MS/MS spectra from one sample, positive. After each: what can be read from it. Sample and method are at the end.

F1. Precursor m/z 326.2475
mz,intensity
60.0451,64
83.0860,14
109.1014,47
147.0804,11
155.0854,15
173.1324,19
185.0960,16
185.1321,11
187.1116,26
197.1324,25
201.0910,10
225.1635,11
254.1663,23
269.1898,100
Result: Tentative composition C22H32NO+. Confidence 0.78. Retention 9.6 min.
Fragment ions: 269.1898 C19H25O+ (C3H7N lost) | 254.1663 C18H22O+• | 225.1635 C17H21+ | 197.1324 C15H17+ | 187.1116 C13H15O+ | 185.1321 C14H17+ | 185.0960 C13H13O+ | 155.0854 C12H11+ | 147.0804 C10H11O+ | 109.1014 C8H13+ | 83.0860 C6H11+ | 60.0451 C2H6NO+

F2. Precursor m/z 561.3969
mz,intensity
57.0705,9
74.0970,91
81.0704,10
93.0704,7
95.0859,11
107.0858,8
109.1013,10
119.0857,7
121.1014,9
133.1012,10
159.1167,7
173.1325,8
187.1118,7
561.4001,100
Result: Tentative composition C28H58NaO9+. This ion alone may not settle the call. Retention 9.6 min.

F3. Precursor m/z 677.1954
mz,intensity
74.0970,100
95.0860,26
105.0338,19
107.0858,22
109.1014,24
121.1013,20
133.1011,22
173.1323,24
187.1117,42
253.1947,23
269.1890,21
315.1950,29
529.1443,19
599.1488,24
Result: Precursor loses C6H6 to 599.1488. By mass alone: 109.1014 C8H13+, 107.0858 C8H11+, 95.0860 C7H11+. Retention 9.6 min.

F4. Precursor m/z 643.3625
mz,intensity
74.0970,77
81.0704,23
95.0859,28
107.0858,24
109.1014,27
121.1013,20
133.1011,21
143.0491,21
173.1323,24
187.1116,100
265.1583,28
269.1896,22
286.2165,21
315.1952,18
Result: By mass alone: 109.1014 C8H13+, 107.0858 C8H11+, 95.0859 C7H11+, 81.0704 C6H9+. Retention 9.6 min.

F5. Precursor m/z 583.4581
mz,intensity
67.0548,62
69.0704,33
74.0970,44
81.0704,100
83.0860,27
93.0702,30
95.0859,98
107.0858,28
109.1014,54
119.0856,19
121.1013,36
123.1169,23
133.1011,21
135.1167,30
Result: By mass alone: 123.1169 C9H15+, 119.0856 C9H11+, 109.1014 C8H13+, 107.0858 C8H11+, 95.0859 C7H11+, 93.0702 C7H9+, 83.0860 C6H11+, 81.0704 C6H9+. Retention 9.6 min.

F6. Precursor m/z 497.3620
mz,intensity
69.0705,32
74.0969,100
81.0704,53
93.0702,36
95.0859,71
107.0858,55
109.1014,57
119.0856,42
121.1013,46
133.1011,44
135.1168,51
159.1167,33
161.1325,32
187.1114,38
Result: Ion formula C32H49O4+; adduct and structure open. Likely class: Prenol lipids. Confidence 1.00. Retention 9.6 min.
Fragment ions: 187.1114 C13H15O+ | 161.1325 C12H17+ | 119.0856 C9H11+ | 109.1014 C8H13+ | 107.0858 C8H11+ | 95.0859 C7H11+ | 93.0702 C7H9+ | 81.0704 C6H9+ | 69.0705 C5H9+

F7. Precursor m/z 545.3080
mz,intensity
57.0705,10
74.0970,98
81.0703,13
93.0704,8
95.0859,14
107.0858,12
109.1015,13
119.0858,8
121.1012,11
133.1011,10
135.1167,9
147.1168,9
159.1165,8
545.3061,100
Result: By mass alone: 119.0858 C9H11+, 109.1015 C8H13+, 107.0858 C8H11+, 95.0859 C7H11+, 81.0703 C6H9+. Retention 9.6 min.

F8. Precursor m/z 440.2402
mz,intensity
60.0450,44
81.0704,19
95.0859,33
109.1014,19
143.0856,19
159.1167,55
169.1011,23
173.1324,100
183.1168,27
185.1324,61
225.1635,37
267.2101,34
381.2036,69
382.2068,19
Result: Tentative composition C24H35NNaO5+. This ion alone may not settle the call. Confidence 0.79. Retention 9.6 min.
Fragment ions: 381.2036 C22H30NaO4+ (C2H5NO lost) | 267.2101 C20H27+ | 225.1635 C17H21+ | 185.1324 C14H17+ | 183.1168 C14H15+ | 169.1011 C13H13+ | 143.0856 C11H11+ | 109.1014 C8H13+ | 95.0859 C7H11+ | 81.0704 C6H9+ | 60.0450 C2H6NO+

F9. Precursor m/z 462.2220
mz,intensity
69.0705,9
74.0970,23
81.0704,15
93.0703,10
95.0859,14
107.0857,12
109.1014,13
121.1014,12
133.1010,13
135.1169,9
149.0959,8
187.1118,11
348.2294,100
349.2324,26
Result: By mass alone: 149.0959 C10H13O+, 109.1014 C8H13+, 107.0857 C8H11+, 95.0859 C7H11+, 93.0703 C7H9+, 81.0704 C6H9+. Retention 9.7 min.

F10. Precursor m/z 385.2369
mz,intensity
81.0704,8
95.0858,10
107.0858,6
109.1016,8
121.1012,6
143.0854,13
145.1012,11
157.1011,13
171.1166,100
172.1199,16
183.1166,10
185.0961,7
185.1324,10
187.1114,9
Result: Ion C24H33O4+, likely [M+H]+ of C24H32O4; structure open. Likely class: Prenol lipids. Confidence 0.73. Retention 9.7 min.
Fragment ions: 187.1114 C13H15O+ | 185.1324 C14H17+ | 185.0961 C13H13O+ | 183.1166 C14H15+ | 157.1011 C12H13+ | 143.0854 C11H11+ | 109.1016 C8H13+ | 107.0858 C8H11+ | 95.0858 C7H11+ | 81.0704 C6H9+
Possible structures (probability): Abiesadine i, CC(C)(O)c1ccc2c(c1)CCC1C(C)(COC(=O)CCC(=O)O)CCCC21C as [M+H-H2O]+, p=9% | C=C(C)c1ccc2c(c1)CCC1C(C)(COC(=O)CCC(=O)O)CCCC21C as [M+H]+ (in silico), p=3% | something else, p=88%

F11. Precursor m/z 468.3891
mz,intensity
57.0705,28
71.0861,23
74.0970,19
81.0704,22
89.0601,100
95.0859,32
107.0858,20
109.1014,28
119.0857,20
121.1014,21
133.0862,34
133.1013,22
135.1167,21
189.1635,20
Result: Ion C24H54NO7+, likely [M+NH4]+ of C24H50O7; structure open. A better scan would help confirm this. Confidence 0.73. Retention 9.7 min.
Fragment ions: 189.1635 C14H21+ | 119.0857 C9H11+ | 109.1014 C8H13+ | 107.0858 C8H11+ | 95.0859 C7H11+ | 81.0704 C6H9+ | 71.0861 C5H11+ | 57.0705 C4H9+
Possible structures for C24H50O7 [M+NH4]+ (probability): Hexaethylene glycol monododecyl ether, CCCCCCCCCCCCOCCOCCOCCOCCOCCOCCO, p=35% | something else, p=65%

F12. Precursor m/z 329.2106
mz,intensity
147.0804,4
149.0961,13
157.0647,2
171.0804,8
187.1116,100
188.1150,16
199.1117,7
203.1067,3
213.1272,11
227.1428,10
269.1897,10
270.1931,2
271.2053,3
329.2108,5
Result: Tentatively methyl 7-oxodehydroabietate, COC(=O)C1(C)CCCC2(C)c3ccc(C(C)C)cc3C(=O)CC12 or a related isomer (C21H28O3, [M+H]+). Likely class: Prenol lipids. Confidence 0.51. Retention 9.7 min.
Fragment ions: 329.2108 C21H29O3+ precursor | 269.1897 C19H25O+ (C2H4O2 lost) | 227.1428 C16H19O+ | 213.1272 C15H17O+ | 199.1117 C14H15O+ | 187.1116 C13H15O+ | 171.0804 C12H11O+ | 149.0961 C10H13O+
Possible structures for C21H28O3 [M+H]+ (probability): methyl 7-oxodehydroabietate, COC(=O)C1(C)CCCC2(C)c3ccc(C(C)C)cc3C(=O)CC12, p=30% | COC(=O)C1(C)CCCC2(C)c3cc(O)c(C(C)C)cc3C=CC12, p=10% | C=C(C)c1cc(O)cc2c1CCC1C(C)(C(=O)OC)CCCC21C, p=8% | something else, p=52%

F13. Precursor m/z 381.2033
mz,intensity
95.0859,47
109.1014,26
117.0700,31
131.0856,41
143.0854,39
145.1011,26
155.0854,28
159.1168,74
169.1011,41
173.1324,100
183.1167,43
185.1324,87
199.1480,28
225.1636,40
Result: Tentative composition C22H30NaO4+. Confidence 0.65. Retention 9.7 min.
Fragment ions: 225.1636 C17H21+ | 199.1480 C15H19+ | 185.1324 C14H17+ | 183.1167 C14H15+ | 169.1011 C13H13+ | 155.0854 C12H11+ | 143.0854 C11H11+ | 117.0700 C9H9+ | 109.1014 C8H13+ | 95.0859 C7H11+

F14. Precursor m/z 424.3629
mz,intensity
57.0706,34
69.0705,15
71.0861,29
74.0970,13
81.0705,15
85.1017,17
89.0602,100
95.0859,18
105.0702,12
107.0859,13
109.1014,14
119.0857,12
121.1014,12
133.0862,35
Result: [M+NH4]+ of C22H46O6; probably Laureth-5, CCCCCCCCCCCCOCCOCCOCCOCCOCCO or a near isomer. A better scan would help confirm this. Confidence 0.70. Retention 9.7 min.
Fragment ions: 119.0857 C9H11+ | 109.1014 C8H13+ | 107.0859 C8H11+ | 105.0702 C8H9+ | 95.0859 C7H11+ | 85.1017 C6H13+ | 81.0705 C6H9+ | 71.0861 C5H11+ | 69.0705 C5H9+ | 57.0706 C4H9+
Possible structures for C22H46O6 [M+NH4]+ (probability): Laureth-5, CCCCCCCCCCCCOCCOCCOCCOCCOCCO, p=38% | something else, p=62%

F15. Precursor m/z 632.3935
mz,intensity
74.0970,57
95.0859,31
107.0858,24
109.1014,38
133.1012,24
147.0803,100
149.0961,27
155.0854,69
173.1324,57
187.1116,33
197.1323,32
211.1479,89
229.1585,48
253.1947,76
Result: Ranked ion formulas (unconfirmed): C39H54NO6+ 0.59. Under C39H54NO6+: fragment formulas: 253.1947 C19H25+, 229.1585 C16H21O+, 211.1479 C16H19+, 197.1323 C15H17+, 187.1116 C13H15O+, 155.0854 C12H11+, 149.0961 C10H13O+, 147.0803 C10H11O+, 109.1014 C8H13+, 107.0858 C8H11+, 95.0859 C7H11+, 74.0970 C4H12N+. Retention 9.7 min.

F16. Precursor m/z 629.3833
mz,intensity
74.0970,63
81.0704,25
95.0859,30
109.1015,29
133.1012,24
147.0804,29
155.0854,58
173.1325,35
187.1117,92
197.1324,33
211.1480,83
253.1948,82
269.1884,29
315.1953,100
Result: Tentative composition C40H53O6+. Confidence 0.81. Retention 9.7 min.
Fragment ions: 315.1953 C20H27O3+ | 253.1948 C19H25+ | 211.1480 C16H19+ | 197.1324 C15H17+ | 187.1117 C13H15O+ | 155.0854 C12H11+ | 147.0804 C10H11O+ | 109.1015 C8H13+ | 95.0859 C7H11+ | 81.0704 C6H9+

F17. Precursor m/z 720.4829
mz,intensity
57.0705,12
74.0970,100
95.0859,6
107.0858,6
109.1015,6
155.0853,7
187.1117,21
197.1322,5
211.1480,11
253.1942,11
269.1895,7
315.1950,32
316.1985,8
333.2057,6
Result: By mass alone: 155.0853 C12H11+, 109.1015 C8H13+, 107.0858 C8H11+, 95.0859 C7H11+. Retention 9.7 min.

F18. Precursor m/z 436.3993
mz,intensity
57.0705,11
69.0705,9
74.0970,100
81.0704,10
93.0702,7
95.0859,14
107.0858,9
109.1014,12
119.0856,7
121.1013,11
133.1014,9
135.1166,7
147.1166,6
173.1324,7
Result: Ion formula C24H54NO5+; adduct and structure open. Likely class: Organooxygen compounds. A better scan would help confirm this. Confidence 0.97. Retention 9.7 min.
Fragment ions: 119.0856 C9H11+ | 109.1014 C8H13+ | 107.0858 C8H11+ | 95.0859 C7H11+ | 93.0702 C7H9+ | 81.0704 C6H9+ | 69.0705 C5H9+ | 57.0705 C4H9+

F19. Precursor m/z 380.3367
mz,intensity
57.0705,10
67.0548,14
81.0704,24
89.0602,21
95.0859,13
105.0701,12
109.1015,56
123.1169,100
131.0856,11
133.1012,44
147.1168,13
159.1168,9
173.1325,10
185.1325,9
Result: Tentatively 3,6,9,12-Tetraoxatetracosan-1-ol, CCCCCCCCCCCCOCCOCCOCCOCCO or a related isomer (C20H42O5, [M+NH4]+). Likely class: Organooxygen compounds. A better scan would help confirm this. Confidence 0.51. Retention 9.7 min.
Fragment ions: 123.1169 C9H15+ | 109.1015 C8H13+ | 105.0701 C8H9+ | 95.0859 C7H11+ | 81.0704 C6H9+ | 67.0548 C5H7+ | 57.0705 C4H9+
Possible structures for C20H42O5 [M+NH4]+ (probability): 3,6,9,12-Tetraoxatetracosan-1-ol, CCCCCCCCCCCCOCCOCCOCCOCCO, p=51% | something else, p=49%

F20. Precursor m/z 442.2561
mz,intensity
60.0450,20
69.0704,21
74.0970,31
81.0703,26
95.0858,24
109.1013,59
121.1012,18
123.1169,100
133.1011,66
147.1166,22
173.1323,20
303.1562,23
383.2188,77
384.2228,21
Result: Tentative composition C24H37NNaO5+. This ion alone may not settle the call. Confidence 0.67. Retention 9.7 min.
Fragment ions: 383.2188 C22H32NaO4+ (C2H5NO lost) | 303.1562 C16H24NaO4+ | 123.1169 C9H15+ | 109.1013 C8H13+ | 95.0858 C7H11+ | 81.0703 C6H9+ | 74.0970 C4H12N+ | 69.0704 C5H9+ | 60.0450 C2H6NO+

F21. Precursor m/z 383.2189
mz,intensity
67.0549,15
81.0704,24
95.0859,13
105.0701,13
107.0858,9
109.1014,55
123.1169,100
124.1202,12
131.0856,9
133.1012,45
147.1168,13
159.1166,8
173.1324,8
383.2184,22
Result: Tentative composition C22H32NaO4+. Confidence 0.65. Retention 9.7 min.
Fragment ions: 383.2184 C22H32NaO4+ precursor | 123.1169 C9H15+ | 109.1014 C8H13+ | 107.0858 C8H11+ | 105.0701 C8H9+ | 95.0859 C7H11+ | 81.0704 C6H9+ | 67.0549 C5H7+

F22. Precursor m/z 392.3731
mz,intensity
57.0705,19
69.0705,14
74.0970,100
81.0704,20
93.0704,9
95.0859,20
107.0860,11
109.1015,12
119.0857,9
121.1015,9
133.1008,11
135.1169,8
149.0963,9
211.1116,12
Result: Tentative composition C22H50NO4+. Likely class: Organooxygen compounds. A better scan would help confirm this. Confidence 0.87. Retention 9.7 min.
Fragment ions: 119.0857 C9H11+ | 109.1015 C8H13+ | 107.0860 C8H11+ | 95.0859 C7H11+ | 93.0704 C7H9+ | 81.0704 C6H9+ | 69.0705 C5H9+ | 57.0705 C4H9+

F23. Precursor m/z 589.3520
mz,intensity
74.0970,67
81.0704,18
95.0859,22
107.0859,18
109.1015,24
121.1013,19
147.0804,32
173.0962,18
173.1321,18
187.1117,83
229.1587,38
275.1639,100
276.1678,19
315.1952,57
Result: By mass alone: 109.1015 C8H13+, 107.0859 C8H11+, 95.0859 C7H11+. Retention 9.7 min.

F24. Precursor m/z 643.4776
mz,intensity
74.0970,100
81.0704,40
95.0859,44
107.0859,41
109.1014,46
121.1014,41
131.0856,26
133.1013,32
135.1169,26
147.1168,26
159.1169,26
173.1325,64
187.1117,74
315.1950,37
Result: By mass alone: 109.1014 C8H13+, 107.0859 C8H11+, 95.0859 C7H11+. Retention 9.7 min.

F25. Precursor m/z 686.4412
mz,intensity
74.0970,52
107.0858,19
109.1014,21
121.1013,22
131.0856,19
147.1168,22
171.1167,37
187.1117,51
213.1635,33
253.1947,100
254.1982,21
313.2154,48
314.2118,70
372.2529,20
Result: By mass alone: 109.1014 C8H13+, 107.0858 C8H11+. Retention 9.7 min.

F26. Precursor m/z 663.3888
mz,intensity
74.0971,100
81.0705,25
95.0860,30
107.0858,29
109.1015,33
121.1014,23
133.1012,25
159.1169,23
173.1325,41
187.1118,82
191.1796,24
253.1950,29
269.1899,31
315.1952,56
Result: By mass alone: 109.1015 C8H13+, 107.0858 C8H11+, 95.0860 C7H11+. Retention 9.8 min.

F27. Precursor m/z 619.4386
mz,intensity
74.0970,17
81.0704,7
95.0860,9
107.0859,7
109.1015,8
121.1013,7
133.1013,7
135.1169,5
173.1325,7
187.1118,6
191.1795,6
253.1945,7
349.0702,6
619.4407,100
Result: By mass alone: 109.1015 C8H13+, 107.0859 C8H11+, 95.0860 C7H11+. Retention 9.8 min.

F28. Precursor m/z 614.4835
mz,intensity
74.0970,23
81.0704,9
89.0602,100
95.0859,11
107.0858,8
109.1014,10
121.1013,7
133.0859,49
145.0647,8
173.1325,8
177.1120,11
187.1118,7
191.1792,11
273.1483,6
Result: Tentative composition C31H68NO10+. A better scan would help confirm this. Confidence 0.87. Retention 9.8 min.
Fragment ions: 273.1483 C17H21O3+ | 191.1792 C14H23+ | 187.1118 C13H15O+ | 177.1120 C8H17O4+ | 145.0647 C10H9O+ | 109.1014 C8H13+ | 107.0858 C8H11+ | 95.0859 C7H11+ | 89.0602 C4H9O2+ | 81.0704 C6H9+

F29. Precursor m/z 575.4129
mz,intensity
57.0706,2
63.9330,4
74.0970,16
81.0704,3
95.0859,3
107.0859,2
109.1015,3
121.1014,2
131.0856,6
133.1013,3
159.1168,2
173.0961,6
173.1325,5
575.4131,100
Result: Tentative composition C29H60NaO9+. This ion alone may not settle the call. Confidence 0.74. Retention 9.8 min.
Fragment ions: 575.4131 C29H60NaO9+ precursor | 173.0961 C12H13O+ | 109.1015 C8H13+ | 107.0859 C8H11+ | 95.0859 C7H11+ | 81.0704 C6H9+ | 57.0706 C4H9+

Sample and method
Source given for the study: environmental samples
Mass spectrometer: Q Exactive HF
Preparation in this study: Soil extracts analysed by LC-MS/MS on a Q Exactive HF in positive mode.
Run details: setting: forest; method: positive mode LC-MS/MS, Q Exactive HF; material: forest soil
Project: Tuebingen Forest Soil Meta-Metabolome
Repository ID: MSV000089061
